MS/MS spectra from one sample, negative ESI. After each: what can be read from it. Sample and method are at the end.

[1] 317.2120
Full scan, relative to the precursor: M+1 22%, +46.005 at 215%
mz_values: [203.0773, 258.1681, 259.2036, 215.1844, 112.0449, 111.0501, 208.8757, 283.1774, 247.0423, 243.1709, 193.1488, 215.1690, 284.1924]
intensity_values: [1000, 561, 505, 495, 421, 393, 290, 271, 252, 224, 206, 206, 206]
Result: Ion formula probably C20H29O3-. This scan alone may not settle the call. Much of the strong signal is not assigned to this ion. Elutes at 1.1 min. Energy setting: 20.

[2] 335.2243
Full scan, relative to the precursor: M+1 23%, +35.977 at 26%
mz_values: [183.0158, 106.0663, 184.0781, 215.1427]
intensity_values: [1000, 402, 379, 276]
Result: The ion is C20H31O4-. This scan alone may not settle the call. Much of the strong signal is not assigned to this ion. Elutes at 1.1 min. Energy setting: 20.

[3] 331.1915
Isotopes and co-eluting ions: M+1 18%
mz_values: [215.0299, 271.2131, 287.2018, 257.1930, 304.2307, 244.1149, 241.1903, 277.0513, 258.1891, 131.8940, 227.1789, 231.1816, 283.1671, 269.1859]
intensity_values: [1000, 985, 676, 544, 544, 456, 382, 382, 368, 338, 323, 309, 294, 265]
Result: The ion is C20H27O4-. Much of the strong signal is not assigned to this ion. Elutes at 1.1 min. Energy setting: 20.

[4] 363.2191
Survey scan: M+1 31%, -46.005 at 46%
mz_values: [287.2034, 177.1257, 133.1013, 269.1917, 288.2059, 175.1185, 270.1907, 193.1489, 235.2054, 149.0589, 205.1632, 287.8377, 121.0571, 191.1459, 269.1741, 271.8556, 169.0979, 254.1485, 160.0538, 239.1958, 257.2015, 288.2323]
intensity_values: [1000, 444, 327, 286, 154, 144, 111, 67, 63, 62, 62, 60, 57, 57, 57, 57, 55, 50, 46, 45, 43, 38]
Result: Ion formula probably C21H31O5-. Confidence 0.81. Elutes at 1.1 min. Energy setting: 20.
Peak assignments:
- m/z 133.1013 C10H13-
- m/z 235.2054 C16H27O-
- m/z 269.1741 C15H25O4- (C6H6O lost)
- m/z 269.1917 C19H25O- (C2H6O4 lost)
- m/z 287.2034 C19H27O2- (C2H4O3 lost)

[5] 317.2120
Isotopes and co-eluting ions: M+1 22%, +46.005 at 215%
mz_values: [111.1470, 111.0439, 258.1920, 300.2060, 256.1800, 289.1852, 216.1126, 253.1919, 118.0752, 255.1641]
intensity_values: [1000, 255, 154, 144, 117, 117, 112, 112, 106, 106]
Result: Ion formula probably C20H29O3-. Much of the strong signal is not assigned to this ion. Elutes at 1.2 min. Energy setting: 20.

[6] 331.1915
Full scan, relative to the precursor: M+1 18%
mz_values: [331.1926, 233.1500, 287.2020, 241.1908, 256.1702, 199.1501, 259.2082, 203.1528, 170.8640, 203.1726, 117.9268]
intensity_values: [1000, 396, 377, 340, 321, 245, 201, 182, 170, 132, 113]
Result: Ion formula probably C20H27O4-. Elutes at 1.2 min. Energy setting: 20.

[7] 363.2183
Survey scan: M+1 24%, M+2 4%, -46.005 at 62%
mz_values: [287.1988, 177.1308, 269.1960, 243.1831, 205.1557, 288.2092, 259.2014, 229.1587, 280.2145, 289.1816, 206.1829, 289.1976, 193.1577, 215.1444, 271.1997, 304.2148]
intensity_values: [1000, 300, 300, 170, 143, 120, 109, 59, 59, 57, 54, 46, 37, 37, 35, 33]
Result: The ion is C21H31O5-. Elutes at 1.2 min. Energy setting: 20.

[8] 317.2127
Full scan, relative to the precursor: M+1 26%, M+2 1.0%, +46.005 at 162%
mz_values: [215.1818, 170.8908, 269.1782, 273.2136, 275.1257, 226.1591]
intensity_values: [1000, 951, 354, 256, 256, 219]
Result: Ion formula probably C20H29O3-. Much of the strong signal is not assigned to this ion. Elutes at 1.2 min. Energy setting: 20.

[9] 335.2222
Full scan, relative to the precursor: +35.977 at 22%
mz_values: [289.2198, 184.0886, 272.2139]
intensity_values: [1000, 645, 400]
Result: Likely formula C20H32O4 ([M-H]-, ion C20H31O4-). Confidence 0.78. Elutes at 1.2 min. Energy setting: 20.
Peak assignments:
- m/z 184.0886 C13H12O-•
- m/z 272.2139 C19H28O-•
Ranked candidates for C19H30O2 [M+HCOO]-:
- androst-5-en-3beta,17beta-diol, CC12CCC(O)CC1=CCC1C2CCC2(C)C(O)CCC12 (11%)
- none of these (89%)

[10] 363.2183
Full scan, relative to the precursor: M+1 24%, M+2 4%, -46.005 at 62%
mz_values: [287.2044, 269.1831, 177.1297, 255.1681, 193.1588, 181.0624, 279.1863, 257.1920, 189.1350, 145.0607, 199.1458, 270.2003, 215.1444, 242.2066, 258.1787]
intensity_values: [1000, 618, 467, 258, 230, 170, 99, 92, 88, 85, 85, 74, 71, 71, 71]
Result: Ion formula probably C21H31O5-. Elutes at 1.2 min. Energy setting: 20.

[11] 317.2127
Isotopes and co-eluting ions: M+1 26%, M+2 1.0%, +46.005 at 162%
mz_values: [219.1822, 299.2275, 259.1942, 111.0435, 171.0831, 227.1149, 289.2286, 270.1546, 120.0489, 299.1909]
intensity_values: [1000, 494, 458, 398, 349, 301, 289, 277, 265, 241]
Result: Ion formula probably C20H29O3-. Much of the strong signal is not assigned to this ion. Elutes at 1.2 min. Energy setting: 20.

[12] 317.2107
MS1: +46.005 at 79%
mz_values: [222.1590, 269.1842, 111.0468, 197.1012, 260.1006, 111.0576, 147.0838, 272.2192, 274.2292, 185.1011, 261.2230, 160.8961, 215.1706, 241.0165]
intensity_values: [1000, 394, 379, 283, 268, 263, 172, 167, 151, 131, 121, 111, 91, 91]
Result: The ion is C20H29O3-. This scan alone may not settle the call. Much of the strong signal is not assigned to this ion. Elutes at 1.2 min. Energy setting: 20.

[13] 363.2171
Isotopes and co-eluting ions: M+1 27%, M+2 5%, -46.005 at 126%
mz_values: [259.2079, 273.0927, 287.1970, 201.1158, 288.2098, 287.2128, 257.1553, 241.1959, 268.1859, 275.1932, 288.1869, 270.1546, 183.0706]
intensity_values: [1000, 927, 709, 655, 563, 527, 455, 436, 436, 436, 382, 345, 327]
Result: Ion formula probably C21H31O5-. Much of the strong signal is not assigned to this ion. Elutes at 1.2 min. Energy setting: 20.

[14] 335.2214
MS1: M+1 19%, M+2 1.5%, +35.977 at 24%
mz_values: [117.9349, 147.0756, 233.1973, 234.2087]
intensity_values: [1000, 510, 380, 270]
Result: The ion is C20H31O4-. This scan alone may not settle the call. Much of the strong signal is not assigned to this ion. Elutes at 1.2 min. Energy setting: 20.

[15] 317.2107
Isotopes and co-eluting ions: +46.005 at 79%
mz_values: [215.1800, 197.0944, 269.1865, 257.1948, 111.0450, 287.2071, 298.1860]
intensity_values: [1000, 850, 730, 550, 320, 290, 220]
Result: Ion formula probably C20H29O3-. This scan alone may not settle the call. Much of the strong signal is not assigned to this ion. Elutes at 1.2 min. Energy setting: 20.

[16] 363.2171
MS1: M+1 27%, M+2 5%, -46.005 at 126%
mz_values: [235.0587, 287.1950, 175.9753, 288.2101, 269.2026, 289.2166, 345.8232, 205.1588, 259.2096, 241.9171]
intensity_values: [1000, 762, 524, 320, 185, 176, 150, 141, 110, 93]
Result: Ion formula probably C21H31O5-. Much of the strong signal is not assigned to this ion. Elutes at 1.2 min. Energy setting: 20.

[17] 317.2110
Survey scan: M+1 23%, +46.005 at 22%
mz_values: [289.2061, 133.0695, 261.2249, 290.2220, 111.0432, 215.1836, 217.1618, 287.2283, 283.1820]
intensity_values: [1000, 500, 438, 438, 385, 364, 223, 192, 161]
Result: The ion is C20H29O3-. This scan alone may not settle the call. Much of the strong signal is not assigned to this ion. Elutes at 1.2 min. Energy setting: 20.

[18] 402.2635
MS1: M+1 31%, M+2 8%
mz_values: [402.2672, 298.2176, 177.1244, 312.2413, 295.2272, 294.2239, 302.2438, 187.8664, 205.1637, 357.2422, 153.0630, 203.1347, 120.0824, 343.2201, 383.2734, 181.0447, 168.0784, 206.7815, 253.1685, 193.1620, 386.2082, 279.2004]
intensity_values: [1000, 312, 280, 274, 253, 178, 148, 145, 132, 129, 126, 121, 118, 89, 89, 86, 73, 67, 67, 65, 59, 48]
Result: Neutral losses: CH3NO to 357.2422. Low-mass fragments fit 120.0824 C8H10N-. No confident formula. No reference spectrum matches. Elutes at 1.2 min. Energy setting: 20.

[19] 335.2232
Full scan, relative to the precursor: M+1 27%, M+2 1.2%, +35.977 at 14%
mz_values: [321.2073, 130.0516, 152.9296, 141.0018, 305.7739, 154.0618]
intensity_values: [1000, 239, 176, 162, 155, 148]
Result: Ion formula probably C20H31O4-. Confidence 0.84. Elutes at 1.2 min. Energy setting: 20.
Peak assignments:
- m/z 321.2073 C19H29O4- (CH2 lost)

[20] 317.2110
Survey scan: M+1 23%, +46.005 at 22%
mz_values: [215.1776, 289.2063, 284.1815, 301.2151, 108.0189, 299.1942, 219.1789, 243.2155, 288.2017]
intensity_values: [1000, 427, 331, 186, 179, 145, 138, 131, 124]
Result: The ion is C20H29O3-. This scan alone may not settle the call. Much of the strong signal is not assigned to this ion. Elutes at 1.2 min. Energy setting: 20.

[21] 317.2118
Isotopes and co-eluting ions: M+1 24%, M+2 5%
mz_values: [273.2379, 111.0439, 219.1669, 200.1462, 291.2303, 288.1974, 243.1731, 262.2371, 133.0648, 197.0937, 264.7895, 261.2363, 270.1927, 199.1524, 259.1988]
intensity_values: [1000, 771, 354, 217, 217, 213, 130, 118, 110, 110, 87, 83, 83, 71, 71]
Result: Ion formula probably C20H29O3-. Much of the strong signal is not assigned to this ion. Elutes at 1.2 min. Energy setting: 20.

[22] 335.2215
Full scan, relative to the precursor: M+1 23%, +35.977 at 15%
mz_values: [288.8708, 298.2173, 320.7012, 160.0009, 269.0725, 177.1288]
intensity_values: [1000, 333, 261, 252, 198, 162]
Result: Ion formula probably C20H31O4-. This scan alone may not settle the call. Much of the strong signal is not assigned to this ion. Elutes at 1.2 min. Energy setting: 20.

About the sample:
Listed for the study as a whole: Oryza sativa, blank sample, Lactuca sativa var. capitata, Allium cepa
MS platform: Waters Xevo G2 Q-Tof
Sample: tissue: spike inflorescence; organism: Zingiber mioga
Study: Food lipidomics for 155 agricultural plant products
